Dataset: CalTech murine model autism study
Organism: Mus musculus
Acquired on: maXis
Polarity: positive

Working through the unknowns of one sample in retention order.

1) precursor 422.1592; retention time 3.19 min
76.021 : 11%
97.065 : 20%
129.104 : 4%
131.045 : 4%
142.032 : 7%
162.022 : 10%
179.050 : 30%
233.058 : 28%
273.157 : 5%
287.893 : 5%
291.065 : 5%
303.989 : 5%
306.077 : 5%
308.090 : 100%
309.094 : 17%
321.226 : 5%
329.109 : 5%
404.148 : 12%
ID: Formula candidates: C16H28N3O8S+ (84% of fragment height). Losses from the precursor: H2O to 404.148.

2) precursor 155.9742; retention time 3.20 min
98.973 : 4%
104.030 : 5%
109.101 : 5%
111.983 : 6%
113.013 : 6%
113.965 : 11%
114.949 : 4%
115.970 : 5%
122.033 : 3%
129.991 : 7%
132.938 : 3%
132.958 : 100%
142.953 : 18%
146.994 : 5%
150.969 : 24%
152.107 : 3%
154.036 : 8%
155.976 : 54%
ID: Reads as inorganic or metal-containing ion. (p = 0.80)

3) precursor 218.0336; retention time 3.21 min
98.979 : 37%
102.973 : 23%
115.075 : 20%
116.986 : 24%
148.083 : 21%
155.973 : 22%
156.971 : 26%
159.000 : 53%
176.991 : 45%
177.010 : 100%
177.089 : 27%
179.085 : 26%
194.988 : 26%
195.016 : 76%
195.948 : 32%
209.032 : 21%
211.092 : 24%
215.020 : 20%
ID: Unknown.

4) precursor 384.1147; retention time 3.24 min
88.040 : 12% "C3H6NO2+"
127.027 : 12%
129.070 : 13% "C10H9+"
141.094 : 12%
162.077 : 19%
169.064 : 12%
189.088 : 9%
206.063 : 14%
234.062 : 16%
248.902 : 12%
252.072 : 100% "C9H10N5O4+"
253.077 : 32%
311.964 : 11%
342.258 : 10%
354.810 : 10%
363.958 : 10%
374.650 : 11%
384.113 : 97% "C14H18N5O8+ precursor"
ID: [M+H]+ of C14H17N5O8; best candidate, uncertain: S-N6-succinyladenosine, O=C(O)CC(Nc1ncnc2c1ncn2C1OC(CO)C(O)C1O)C(=O)O. (p = 0.52).
Chance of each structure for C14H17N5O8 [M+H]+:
  S-N6-succinyladenosine, O=C(O)CC(Nc1ncnc2c1ncn2C1OC(CO)C(O)C1O)C(=O)O, p=0.52
  Nc1nc2c(c(=O)[nH]1)n(CC=CC(=O)O)c(=O)n2C1OC(CO)C(O)C1O, p=0.06
  O=C(O)CN(CC(=O)O)c1ncnc2c1ncn2C1OC(CO)C(O)C1O, p=0.04
  something else, p=0.38

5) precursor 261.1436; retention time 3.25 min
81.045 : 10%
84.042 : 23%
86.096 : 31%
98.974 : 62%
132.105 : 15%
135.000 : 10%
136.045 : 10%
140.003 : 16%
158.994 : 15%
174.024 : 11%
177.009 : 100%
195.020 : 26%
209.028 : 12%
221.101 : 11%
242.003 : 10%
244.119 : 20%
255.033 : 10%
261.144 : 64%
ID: Composition C11H21N2O5+; not identified further. A better scan would help confirm this. Much of the strong signal is not assigned to this ion.

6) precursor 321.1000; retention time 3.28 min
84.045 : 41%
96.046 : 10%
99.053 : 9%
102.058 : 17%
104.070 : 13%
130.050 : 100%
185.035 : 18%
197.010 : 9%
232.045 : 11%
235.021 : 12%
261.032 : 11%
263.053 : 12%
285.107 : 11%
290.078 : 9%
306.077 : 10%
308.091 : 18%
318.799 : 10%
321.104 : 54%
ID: No confident match or formula.

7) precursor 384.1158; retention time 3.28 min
136.060 : 12% "C4H10NO4+"
155.040 : 6%
162.079 : 10%
166.041 : 5%
188.056 : 12%
189.137 : 5% "C12H17N2+"
192.048 : 15%
197.212 : 6%
213.121 : 5%
228.112 : 5% "C13H14N3O+"
228.931 : 5%
234.059 : 11%
252.034 : 5%
252.074 : 100%
253.076 : 15%
254.073 : 7% "C5H12N5O7+"
320.149 : 5%
384.114 : 71% "C14H18N5O8+ precursor"
ID: [M+H]+ of C14H17N5O8, probably S-N6-succinyladenosine, O=C(O)CC(Nc1ncnc2c1ncn2C1OC(CO)C(O)C1O)C(=O)O. (p = 0.84).
Chance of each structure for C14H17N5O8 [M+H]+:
  S-N6-succinyladenosine, O=C(O)CC(Nc1ncnc2c1ncn2C1OC(CO)C(O)C1O)C(=O)O, p=0.84
  something else, p=0.16

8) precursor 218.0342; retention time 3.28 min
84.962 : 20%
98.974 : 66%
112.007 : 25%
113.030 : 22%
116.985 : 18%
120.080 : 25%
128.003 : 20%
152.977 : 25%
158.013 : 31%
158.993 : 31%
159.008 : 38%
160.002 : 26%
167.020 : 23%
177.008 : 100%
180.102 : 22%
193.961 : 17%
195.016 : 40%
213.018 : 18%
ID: Losses from the precursor: C2H4O2 to 158.013.

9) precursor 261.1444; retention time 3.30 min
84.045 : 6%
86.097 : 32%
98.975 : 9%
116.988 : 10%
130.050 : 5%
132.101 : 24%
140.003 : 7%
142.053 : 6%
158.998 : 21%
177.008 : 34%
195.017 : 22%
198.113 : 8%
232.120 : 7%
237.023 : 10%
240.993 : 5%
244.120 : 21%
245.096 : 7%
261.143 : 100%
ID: Composition C11H21N2O5+; not identified further.

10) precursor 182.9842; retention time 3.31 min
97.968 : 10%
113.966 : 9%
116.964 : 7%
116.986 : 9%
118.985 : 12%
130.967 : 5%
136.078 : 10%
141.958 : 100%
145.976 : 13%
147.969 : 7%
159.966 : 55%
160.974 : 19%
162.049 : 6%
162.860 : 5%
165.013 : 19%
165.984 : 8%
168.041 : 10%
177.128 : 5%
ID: Reads as inorganic or metal-containing ion. (p = 0.80)

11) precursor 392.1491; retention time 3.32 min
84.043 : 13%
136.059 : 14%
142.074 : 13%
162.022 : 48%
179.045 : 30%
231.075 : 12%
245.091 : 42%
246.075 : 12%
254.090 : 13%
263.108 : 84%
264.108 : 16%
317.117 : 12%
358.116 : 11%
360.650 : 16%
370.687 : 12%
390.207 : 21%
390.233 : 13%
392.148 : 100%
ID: Losses from the precursor: C2H5NO2 to 317.117, C5H7NO3 to 263.108.

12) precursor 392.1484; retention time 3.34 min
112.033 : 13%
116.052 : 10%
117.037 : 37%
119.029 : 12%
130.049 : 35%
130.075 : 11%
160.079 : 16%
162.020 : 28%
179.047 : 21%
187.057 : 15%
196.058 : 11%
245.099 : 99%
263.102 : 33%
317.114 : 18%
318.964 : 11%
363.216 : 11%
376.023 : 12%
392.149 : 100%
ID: Losses from the precursor: C2H5NO2 to 317.114.

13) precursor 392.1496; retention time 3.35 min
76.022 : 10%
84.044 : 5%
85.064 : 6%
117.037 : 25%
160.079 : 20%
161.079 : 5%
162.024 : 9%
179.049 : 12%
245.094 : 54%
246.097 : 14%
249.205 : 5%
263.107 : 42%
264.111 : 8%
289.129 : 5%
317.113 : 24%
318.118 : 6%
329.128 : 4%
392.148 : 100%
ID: Losses from the precursor: C5H7NO3 to 263.107.

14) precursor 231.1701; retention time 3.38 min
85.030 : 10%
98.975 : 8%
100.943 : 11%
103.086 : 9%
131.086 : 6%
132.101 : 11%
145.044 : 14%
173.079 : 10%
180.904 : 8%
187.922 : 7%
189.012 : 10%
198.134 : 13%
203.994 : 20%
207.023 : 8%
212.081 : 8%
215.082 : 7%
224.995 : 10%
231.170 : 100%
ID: Composition C11H23N2O3+; not identified further. A better scan would help confirm this.

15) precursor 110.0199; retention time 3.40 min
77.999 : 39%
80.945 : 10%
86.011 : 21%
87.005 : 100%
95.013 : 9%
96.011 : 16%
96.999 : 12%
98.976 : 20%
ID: Likely magnesium adduct ion: MgC2H7O2Na+. A better scan would help confirm this. (p = 0.80)
